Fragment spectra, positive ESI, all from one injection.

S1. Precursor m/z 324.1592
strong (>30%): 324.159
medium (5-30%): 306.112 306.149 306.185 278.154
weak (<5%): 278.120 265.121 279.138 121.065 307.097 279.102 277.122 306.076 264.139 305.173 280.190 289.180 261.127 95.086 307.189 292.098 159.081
Tentative composition C20H22NO3+. Retention time: 3.1 min.

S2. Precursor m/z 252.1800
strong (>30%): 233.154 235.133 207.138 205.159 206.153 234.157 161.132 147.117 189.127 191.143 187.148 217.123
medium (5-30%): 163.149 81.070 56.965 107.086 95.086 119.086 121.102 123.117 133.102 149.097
Small ions: 163.149 C12H19+, 147.117 C11H15+, 133.102 C10H13+, 123.117 C9H15+, 121.102 C9H13+, 119.086 C9H11+, 107.086 C8H11+, 95.086 C7H11+, 81.070 C6H9+. Retention time: 3.1 min.

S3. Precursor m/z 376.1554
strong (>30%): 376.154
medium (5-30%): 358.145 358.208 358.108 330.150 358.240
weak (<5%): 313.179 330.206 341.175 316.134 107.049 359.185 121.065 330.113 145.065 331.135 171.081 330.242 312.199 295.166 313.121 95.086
Neutral losses: H2O to 358.145, CH2O2 to 330.150, C2H6O to 330.113, C2H4O2 to 316.134. Small ions: 121.065 C8H9O+, 95.086 C7H11+. Retention time: 3.1 min.

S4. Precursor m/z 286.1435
strong (>30%): 286.145 [C17H20NO3+ (precursor)] 268.133 [C17H18NO2+ loss of H2O] 175.016
medium (5-30%): 240.138 [C16H18NO+ loss of CH2O2] 231.078 57.070 [C4H9+] 226.123 [C15H16NO+ loss of C2H4O2]
weak (<5%): 224.107 [C15H14NO+ loss of C2H6O2] 269.137 109.102 [C8H13+ loss of C9H7NO3] 241.123 [C16H17O2+ loss of CH3NO] 250.124 [C17H16NO+ loss of 2 H2O] 269.159 241.143 269.116 [C17H17O3+ loss of NH3] 140.108 [C8H14NO+ loss of C9H6O2] 212.108 [C14H14NO+ loss of C3H6O2] 239.146 240.101 [C15H14NO2+ loss of C2H6O] 95.086 81.071 223.113
C17H20NO3+; most likely C17H19NO3 as [M+H]+. No structure assigned. Confidence 0.80. Retention time: 3.1 min.

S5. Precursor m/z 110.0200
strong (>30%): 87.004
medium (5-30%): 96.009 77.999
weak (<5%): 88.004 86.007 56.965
Reads as magnesium adduct ion (MgC2H7O2Na+). This scan alone may not settle the call. Confidence 0.77. Retention time: 3.1 min.

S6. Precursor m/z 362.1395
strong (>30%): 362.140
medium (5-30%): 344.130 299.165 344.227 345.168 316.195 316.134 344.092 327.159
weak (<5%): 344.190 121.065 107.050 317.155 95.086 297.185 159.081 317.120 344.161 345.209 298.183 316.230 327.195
Tentative composition C22H20NO4+. Retention time: 3.1 min.

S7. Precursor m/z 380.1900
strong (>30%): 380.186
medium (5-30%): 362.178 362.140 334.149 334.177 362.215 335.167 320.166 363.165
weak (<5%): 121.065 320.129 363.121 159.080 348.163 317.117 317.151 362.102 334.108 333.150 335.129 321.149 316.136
Neutral losses: NH3 to 363.165, CH4O to 348.163, C2H6O to 334.149. Small ions: 121.065 C8H9O+. Retention time: 3.2 min.

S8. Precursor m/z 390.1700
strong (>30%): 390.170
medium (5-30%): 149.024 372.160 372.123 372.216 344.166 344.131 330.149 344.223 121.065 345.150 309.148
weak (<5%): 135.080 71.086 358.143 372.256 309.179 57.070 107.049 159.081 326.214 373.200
Tentative composition C22H25NNaO4+. This ion alone may not settle the call. Retention time: 3.2 min.

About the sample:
Source given for the study: environmental samples
MS platform: Q Exactive
Preparation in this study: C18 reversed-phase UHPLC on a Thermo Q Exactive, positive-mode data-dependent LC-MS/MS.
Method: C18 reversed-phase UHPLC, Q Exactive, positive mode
Project: EMP 500 Metabolomics
